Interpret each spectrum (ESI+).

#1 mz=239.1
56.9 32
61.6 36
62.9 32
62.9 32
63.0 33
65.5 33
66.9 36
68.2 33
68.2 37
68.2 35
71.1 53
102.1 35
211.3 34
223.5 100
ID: Composition C10H23O6+; not identified further. This scan alone may not settle the call. The spectrum may be mixed. RT = 27.4 min Energy setting: 30.

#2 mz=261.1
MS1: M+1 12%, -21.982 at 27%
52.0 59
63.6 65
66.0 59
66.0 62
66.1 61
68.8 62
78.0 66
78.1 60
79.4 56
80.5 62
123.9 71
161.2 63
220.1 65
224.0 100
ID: Composition C13H18NaO4+; not identified further. This ion alone may not settle the call. RT = 27.4 min Energy setting: 30.

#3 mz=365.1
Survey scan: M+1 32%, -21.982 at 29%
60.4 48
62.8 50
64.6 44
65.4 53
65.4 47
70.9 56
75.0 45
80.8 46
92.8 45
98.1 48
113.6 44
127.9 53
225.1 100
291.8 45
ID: Composition C20H22NaO5+; not identified further. This ion alone may not settle the call. RT = 27.5 min Energy setting: 30.

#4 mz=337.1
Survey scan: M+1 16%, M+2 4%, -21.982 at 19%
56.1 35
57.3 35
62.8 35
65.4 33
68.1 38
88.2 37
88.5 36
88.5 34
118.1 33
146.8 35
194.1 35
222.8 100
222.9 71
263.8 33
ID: Composition C18H18NaO5+; not identified further. This ion alone may not settle the call. RT = 27.5 min Energy setting: 30.

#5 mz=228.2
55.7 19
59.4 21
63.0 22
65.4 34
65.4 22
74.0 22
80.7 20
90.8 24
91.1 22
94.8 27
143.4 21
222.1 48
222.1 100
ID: Tentative composition C13H26NO2+. This scan alone may not settle the call. The spectrum may be mixed. RT = 27.5 min Energy setting: 30.

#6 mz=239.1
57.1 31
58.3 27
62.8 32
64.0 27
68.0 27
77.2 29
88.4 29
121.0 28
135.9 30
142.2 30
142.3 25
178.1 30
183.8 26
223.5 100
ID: Composition C10H23O6+; not identified further. This scan alone may not settle the call. The spectrum may be mixed. RT = 27.5 min Energy setting: 30.

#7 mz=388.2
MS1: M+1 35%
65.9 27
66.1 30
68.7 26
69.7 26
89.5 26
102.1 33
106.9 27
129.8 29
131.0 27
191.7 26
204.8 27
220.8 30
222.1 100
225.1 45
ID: Tentative composition C22H30NO5+. This scan alone may not settle the call. RT = 27.5 min Energy setting: 30.

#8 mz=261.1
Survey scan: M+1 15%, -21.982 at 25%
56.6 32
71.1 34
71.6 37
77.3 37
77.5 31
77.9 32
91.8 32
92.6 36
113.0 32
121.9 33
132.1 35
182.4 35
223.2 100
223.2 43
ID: Composition C13H18NaO4+; not identified further. This ion alone may not settle the call. RT = 27.5 min Energy setting: 30.

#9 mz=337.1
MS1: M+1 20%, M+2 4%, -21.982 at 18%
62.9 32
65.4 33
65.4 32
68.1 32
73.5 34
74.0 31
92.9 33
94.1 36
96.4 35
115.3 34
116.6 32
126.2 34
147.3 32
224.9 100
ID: Tentative composition C18H18NaO5+. This ion alone may not settle the call. RT = 27.6 min Energy setting: 30.

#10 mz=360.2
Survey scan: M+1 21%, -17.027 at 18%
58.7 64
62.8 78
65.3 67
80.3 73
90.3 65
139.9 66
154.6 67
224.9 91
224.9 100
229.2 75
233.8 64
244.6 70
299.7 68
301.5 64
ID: Tentative composition C20H26NO5+. This scan alone may not settle the call. RT = 27.6 min Energy setting: 30.

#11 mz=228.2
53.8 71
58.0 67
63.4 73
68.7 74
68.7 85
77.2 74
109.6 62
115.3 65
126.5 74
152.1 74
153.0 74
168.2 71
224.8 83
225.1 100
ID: Tentative composition C13H26NO2+. This scan alone may not settle the call. The spectrum may be mixed. RT = 27.6 min Energy setting: 30.

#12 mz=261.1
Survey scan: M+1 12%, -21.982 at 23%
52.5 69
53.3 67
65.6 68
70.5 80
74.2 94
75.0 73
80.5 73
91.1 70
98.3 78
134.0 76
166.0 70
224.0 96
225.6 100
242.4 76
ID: Tentative composition C13H18NaO4+. This ion alone may not settle the call. RT = 27.6 min Energy setting: 30.

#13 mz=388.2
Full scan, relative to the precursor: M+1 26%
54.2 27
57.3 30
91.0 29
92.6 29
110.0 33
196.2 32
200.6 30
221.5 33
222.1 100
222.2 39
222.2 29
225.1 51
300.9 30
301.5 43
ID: Tentative composition C22H30NO5+. This scan alone may not settle the call. RT = 27.6 min Energy setting: 30.

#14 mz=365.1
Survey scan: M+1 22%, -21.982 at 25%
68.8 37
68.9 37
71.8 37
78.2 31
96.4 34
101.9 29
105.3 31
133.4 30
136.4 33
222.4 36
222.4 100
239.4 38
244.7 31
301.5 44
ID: Tentative composition C20H22NaO5+. This ion alone may not settle the call. RT = 27.7 min Energy setting: 30.

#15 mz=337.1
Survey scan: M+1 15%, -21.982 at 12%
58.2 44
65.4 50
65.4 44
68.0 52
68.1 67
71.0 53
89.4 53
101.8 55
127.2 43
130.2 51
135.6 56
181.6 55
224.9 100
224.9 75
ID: Tentative composition C18H18NaO5+. This ion alone may not settle the call. RT = 27.7 min Energy setting: 30.

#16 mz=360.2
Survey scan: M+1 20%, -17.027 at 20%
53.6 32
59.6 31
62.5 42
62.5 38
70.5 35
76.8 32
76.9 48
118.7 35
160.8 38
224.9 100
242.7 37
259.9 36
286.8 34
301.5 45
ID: Tentative composition C20H26NO5+. This scan alone may not settle the call. RT = 27.7 min Energy setting: 30.

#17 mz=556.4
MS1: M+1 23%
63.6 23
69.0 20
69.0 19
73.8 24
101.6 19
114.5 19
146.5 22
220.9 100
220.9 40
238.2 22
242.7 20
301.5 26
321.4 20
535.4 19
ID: Tentative composition C28H62NO9+. This scan alone may not settle the call. RT = 27.7 min Energy setting: 30.

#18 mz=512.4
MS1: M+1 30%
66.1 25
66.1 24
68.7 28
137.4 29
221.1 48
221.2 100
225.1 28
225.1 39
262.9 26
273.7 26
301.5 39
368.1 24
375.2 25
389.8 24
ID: Tentative composition C26H58NO8+. This scan alone may not settle the call. RT = 27.7 min Energy setting: 30.

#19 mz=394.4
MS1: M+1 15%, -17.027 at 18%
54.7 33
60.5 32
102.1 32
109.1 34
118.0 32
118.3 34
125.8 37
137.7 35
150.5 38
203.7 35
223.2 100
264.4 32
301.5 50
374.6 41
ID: Composition C21H48NO5+; not identified further. This scan alone may not settle the call. RT = 27.7 min Energy setting: 30.

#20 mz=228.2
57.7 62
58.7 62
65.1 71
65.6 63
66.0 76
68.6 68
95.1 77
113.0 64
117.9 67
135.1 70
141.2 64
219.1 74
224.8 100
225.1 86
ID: Composition C13H26NO2+; not identified further. This scan alone may not settle the call. The spectrum may be mixed. RT = 27.7 min Energy setting: 30.

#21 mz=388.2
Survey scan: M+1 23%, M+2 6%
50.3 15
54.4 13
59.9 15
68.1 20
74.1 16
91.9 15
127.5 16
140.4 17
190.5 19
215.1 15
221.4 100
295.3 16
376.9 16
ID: Tentative composition C22H30NO5+. This scan alone may not settle the call. RT = 27.7 min Energy setting: 30.

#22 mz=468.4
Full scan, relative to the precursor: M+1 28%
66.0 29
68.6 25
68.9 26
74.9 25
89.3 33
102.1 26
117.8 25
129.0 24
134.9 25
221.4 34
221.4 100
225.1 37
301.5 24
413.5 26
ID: Tentative composition C24H54NO7+. This scan alone may not settle the call. RT = 27.7 min Energy setting: 30.

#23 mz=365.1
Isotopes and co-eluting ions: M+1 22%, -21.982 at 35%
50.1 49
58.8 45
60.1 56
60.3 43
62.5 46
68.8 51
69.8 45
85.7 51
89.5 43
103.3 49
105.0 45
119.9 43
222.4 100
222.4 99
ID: Tentative composition C20H22NaO5+. This ion alone may not settle the call. RT = 27.7 min Energy setting: 30.

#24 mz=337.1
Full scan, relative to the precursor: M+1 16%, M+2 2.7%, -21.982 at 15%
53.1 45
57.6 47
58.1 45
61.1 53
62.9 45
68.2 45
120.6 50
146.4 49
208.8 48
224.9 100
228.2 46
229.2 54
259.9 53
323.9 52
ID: Tentative composition C18H18NaO5+. This ion alone may not settle the call. RT = 27.7 min Energy setting: 30.

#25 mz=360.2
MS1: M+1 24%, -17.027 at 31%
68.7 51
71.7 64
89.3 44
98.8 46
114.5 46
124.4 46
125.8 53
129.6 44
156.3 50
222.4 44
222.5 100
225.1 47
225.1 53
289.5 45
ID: Tentative composition C20H26NO5+. This scan alone may not settle the call. RT = 27.8 min Energy setting: 30.

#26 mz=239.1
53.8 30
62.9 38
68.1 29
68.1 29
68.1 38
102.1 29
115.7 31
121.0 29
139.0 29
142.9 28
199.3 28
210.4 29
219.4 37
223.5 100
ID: Composition C10H23O6+; not identified further. This scan alone may not settle the call. The spectrum may be mixed. RT = 27.8 min Energy setting: 30.

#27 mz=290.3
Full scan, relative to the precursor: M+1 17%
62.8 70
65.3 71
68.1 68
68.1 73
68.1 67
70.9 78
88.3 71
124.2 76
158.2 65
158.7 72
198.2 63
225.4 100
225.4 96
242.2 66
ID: Tentative composition C16H36NO3+. The call may need more than this one scan. RT = 27.8 min Energy setting: 30.

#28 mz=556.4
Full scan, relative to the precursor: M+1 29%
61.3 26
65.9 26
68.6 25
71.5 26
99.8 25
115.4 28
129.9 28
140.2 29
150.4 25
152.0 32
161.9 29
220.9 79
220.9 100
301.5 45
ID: Tentative composition C28H62NO9+. This scan alone may not settle the call. RT = 27.8 min Energy setting: 30.

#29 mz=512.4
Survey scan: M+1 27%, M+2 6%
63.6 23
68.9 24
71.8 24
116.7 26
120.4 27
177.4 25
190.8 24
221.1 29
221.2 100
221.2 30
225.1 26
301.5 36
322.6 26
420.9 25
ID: Tentative composition C26H58NO8+. This scan alone may not settle the call. RT = 27.8 min Energy setting: 30.

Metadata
Mass spectrometer: Thermo Q Exactive HF-X Orbitrap
Method: reversed phase C30, polarity switching
Run type: pooled QC
Run details: material: Blood (plasma); chromatography: Reversed phase; Thermo Accucore C30 (150 x 2.1 mm, 2.6 µm); sec fraction: QC Pool; sample source: Plasma VLDL Fraction
Project: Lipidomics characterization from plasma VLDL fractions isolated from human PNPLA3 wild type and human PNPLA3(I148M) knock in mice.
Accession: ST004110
